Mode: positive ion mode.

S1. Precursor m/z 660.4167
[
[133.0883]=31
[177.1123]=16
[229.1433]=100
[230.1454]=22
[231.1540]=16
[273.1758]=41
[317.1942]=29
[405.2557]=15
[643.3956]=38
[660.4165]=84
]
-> Ion formula probably C30H62NO14+. A better scan would help confirm this. Eluted at 4.1 min.

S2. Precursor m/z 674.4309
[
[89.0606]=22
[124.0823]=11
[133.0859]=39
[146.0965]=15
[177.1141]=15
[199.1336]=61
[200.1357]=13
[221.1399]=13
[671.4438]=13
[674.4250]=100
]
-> Small ions: 146.0965 C10H12N+. Eluted at 4.2 min.

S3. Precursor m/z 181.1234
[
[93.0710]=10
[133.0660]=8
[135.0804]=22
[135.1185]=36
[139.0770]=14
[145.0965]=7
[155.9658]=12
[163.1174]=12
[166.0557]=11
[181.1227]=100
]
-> Ion formula C11H17O2+; adduct and structure open. A better scan would help confirm this. Eluted at 4.1 min.

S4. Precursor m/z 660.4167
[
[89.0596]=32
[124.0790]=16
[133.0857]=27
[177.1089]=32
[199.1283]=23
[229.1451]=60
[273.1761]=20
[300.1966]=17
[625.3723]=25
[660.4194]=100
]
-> Ion formula probably C30H62NO14+. A better scan would help confirm this. Eluted at 4.1 min.

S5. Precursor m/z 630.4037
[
[80.0547]=14
[89.0601]=32 = C4H9O2+
[124.0808]=11
[133.0863]=36
[144.0783]=11
[177.1146]=16
[199.1322]=100 = C11H19O3+
[200.1348]=13
[317.7076]=10
[630.4024]=51 = precursor
]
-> Ion C29H60NO13+, likely [M+NH4]+ of C29H56O13; structure open. A better scan would help confirm this. Confidence 0.78. Eluted at 4.1 min.

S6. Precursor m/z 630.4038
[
[87.0448]=11 = C4H7O2+
[89.0594]=44 = C4H9O2+
[124.0817]=13
[133.0855]=51
[166.0883]=12
[177.1094]=19
[199.1322]=100 = C11H19O3+
[243.1556]=12
[595.3629]=8
[630.4081]=42 = precursor
]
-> Ion C29H60NO13+, likely [M+NH4]+ of C29H56O13; structure open. Confidence 0.79. Eluted at 4.2 min.

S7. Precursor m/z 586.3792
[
[87.0444]=18 = C4H7O2+
[89.0604]=39 = C4H9O2+
[102.0680]=16
[133.0863]=90
[155.1030]=29
[177.1118]=32
[199.1341]=96 = C14H17N+•
[200.1359]=20
[551.3376]=28
[586.3784]=100 = precursor
]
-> Ion formula probably C27H56NO12+. A better scan would help confirm this. Confidence 0.81. Eluted at 4.1 min.

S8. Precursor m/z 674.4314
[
[89.0618]=14
[121.0647]=9 = C8H9O+
[133.0862]=22
[199.1334]=100 = C11H19O3+
[200.0738]=10
[210.1123]=12 = C11H16NO3+
[221.1423]=10
[537.2628]=12
[639.3875]=8
[674.4342]=53 = precursor
]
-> Ion C31H64NO14+, likely [M+NH4]+ of C31H60O14; structure open. A better scan would help confirm this. Confidence 0.71. Eluted at 4.2 min.

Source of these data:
Source: Homo sapiens
Instrument: maXis
Preparation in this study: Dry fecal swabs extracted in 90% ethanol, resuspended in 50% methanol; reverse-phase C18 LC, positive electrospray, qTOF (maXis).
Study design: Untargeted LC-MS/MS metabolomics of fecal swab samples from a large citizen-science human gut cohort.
Clinical group: unhealthy (not otherwise specified)
Material: feces
Extract: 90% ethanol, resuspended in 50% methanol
Dataset: AmericanGut3K dataset
